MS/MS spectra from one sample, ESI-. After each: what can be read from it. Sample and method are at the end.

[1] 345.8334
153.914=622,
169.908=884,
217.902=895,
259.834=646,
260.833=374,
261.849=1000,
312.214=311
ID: Reads as inorganic or metal-containing ion. (p = 0.65).

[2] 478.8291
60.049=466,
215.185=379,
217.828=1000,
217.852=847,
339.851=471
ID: Reads as inorganic or metal-containing ion. (p = 0.65).

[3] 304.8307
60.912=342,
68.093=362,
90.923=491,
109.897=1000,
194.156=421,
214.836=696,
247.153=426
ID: Reads as inorganic or metal-containing ion. (p = 0.65).
